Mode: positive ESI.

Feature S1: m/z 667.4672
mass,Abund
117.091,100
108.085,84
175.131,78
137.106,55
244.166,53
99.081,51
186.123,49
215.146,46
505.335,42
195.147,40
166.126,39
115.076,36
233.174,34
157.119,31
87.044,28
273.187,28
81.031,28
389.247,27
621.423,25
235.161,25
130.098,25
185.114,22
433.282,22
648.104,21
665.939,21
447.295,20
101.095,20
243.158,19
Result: Neutral losses: C2H6O to 621.423. Small ions: 117.091 C6H13O2+, 115.076 C6H11O2+, 87.044 C4H7O2+. Formula: undetermined. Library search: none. Retention 9.5 min.

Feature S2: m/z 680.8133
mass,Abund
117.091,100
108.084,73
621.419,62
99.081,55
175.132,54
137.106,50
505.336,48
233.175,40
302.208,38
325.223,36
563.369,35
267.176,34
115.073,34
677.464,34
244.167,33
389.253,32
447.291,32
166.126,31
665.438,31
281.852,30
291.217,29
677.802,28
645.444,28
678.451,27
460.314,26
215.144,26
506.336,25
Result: Small ions: 117.091 C6H13O2+, 99.081 C6H11O+. Formula: undetermined. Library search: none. Retention 9.5 min.

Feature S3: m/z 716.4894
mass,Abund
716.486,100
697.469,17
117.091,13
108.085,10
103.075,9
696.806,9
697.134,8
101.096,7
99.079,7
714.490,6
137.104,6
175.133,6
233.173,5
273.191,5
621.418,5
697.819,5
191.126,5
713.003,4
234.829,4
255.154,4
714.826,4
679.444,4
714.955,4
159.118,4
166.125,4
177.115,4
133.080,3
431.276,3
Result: Best ion formula, uncertain: C38H71NO9P+. A better scan would help confirm this. Retention 9.5 min.

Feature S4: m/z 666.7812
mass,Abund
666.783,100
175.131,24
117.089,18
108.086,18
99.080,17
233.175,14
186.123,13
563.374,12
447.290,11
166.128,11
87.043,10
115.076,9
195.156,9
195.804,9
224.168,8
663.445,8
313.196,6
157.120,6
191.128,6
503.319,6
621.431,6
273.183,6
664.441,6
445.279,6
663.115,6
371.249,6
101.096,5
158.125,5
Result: Small ions: 115.076 C6H11O2+, 101.096 C6H13O+, 87.043 C4H7O2+. Formula: undetermined. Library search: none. Retention 9.5 min.

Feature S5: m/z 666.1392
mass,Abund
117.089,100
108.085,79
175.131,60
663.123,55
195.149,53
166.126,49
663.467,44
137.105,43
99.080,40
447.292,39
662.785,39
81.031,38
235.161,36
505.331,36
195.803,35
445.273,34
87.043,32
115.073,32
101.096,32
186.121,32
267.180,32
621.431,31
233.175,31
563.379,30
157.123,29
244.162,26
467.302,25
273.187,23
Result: Small ions: 157.123 C9H17O2+, 101.096 C6H13O+, 87.043 C4H7O2+. Formula: undetermined. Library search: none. Retention 9.5 min.

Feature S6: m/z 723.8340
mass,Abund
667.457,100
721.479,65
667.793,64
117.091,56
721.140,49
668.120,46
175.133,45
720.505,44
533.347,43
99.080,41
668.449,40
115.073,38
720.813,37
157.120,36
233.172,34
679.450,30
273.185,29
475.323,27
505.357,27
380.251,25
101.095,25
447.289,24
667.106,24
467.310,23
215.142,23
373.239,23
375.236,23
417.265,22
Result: Small ions: 117.091 C6H13O2+, 99.080 C6H11O+. Formula: undetermined. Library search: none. Retention 9.5 min.

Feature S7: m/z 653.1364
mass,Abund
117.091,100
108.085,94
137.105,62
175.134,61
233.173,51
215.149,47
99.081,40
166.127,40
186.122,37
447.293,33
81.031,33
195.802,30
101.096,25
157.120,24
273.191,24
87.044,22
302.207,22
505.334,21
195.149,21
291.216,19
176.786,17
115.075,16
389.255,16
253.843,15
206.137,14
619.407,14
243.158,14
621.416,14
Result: Small ions: 101.096 C6H13O+, 99.081 C6H11O+, 87.044 C4H7O2+. Formula: undetermined. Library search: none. Retention 9.6 min.

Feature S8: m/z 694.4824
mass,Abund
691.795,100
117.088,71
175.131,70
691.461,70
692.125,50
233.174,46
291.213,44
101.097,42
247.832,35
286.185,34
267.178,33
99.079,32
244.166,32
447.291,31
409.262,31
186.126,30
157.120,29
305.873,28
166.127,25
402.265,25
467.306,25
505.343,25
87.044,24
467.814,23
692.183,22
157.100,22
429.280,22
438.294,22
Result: Small ions: 157.100 C12H13+, 87.044 C4H7O2+. Formula: undetermined. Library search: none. Retention 9.6 min.

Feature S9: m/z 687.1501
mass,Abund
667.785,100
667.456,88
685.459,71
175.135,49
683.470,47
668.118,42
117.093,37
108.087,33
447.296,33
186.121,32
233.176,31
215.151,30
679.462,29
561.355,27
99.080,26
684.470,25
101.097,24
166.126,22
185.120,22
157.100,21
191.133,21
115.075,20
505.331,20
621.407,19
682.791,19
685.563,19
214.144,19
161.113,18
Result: Small ions: 157.100 C12H13+, 99.080 C6H11O+. Formula: undetermined. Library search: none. Retention 9.6 min.

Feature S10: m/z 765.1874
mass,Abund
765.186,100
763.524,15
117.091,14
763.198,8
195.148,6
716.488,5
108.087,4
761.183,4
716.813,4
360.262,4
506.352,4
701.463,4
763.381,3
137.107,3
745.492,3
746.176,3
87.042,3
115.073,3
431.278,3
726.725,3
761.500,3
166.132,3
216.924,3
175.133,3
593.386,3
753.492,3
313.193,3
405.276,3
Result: Best ion formula, uncertain: C32H38NaO20+. A better scan would help confirm this. Retention 9.6 min.

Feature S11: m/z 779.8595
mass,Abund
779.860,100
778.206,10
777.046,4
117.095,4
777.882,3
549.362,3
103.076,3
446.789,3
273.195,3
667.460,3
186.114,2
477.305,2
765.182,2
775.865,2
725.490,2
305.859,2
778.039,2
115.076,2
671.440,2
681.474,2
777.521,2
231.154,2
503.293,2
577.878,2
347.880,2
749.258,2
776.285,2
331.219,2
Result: Small ions: 115.076 C6H11O2+, 103.076 C5H11O2+. Formula: undetermined. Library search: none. Retention 9.7 min.

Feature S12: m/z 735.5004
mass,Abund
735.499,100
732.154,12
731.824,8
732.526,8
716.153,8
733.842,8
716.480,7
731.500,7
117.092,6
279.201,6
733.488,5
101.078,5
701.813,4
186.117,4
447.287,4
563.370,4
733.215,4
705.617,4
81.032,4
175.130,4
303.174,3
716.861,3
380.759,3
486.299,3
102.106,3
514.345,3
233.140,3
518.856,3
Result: Best ion formula, uncertain: C42H71O10+. A better scan would help confirm this. Retention 9.7 min.

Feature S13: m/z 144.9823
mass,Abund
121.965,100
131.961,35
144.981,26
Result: Reads as inorganic or metal-containing ion. Retention 9.8 min.

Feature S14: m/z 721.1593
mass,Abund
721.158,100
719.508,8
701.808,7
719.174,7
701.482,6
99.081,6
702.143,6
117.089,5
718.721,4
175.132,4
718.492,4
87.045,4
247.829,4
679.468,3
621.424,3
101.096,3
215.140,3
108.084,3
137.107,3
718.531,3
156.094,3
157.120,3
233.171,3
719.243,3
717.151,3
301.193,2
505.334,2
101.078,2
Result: Small ions: 137.107 C8H13N2+, 101.096 C6H13O+. Formula: undetermined. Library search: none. Retention 9.8 min.

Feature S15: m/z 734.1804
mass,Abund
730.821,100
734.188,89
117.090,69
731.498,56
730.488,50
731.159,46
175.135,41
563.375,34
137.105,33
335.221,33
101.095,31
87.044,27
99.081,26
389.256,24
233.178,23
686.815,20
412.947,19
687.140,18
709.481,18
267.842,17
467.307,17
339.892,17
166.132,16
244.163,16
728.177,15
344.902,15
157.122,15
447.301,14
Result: Small ions: 99.081 C6H11O+, 87.044 C4H7O2+. Formula: undetermined. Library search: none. Retention 9.8 min.

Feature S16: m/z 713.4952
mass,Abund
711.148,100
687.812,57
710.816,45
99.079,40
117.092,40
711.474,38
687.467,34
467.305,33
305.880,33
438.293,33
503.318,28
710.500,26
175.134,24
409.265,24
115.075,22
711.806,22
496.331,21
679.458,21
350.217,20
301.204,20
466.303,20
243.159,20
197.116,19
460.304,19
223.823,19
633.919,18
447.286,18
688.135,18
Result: Small ions: 117.092 C6H13O2+, 115.075 C6H11O2+. Formula: undetermined. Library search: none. Retention 9.9 min.

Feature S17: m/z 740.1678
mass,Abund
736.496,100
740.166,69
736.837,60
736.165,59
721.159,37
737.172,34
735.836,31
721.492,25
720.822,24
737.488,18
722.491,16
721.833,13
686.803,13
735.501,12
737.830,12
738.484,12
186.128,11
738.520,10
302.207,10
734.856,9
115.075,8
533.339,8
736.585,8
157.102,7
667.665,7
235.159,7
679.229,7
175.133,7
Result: Small ions: 157.102 C12H13+, 115.075 C6H11O2+. Formula: undetermined. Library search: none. Retention 10.0 min.

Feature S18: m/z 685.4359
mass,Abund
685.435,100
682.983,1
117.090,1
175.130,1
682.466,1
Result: Ion formula C42H63NaO4P+; adduct and structure open. This ion alone may not settle the call. Retention 10.1 min.

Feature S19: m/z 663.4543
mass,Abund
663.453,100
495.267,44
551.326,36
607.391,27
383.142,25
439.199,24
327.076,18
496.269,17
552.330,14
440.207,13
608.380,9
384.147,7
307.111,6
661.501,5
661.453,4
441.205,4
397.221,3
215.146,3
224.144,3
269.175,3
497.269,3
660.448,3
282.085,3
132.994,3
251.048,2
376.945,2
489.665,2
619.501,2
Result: Neutral losses: C4H8 to 607.391. Ion formula C42H64O4P+; adduct and structure open. A better scan would help confirm this. Retention 10.1 min.
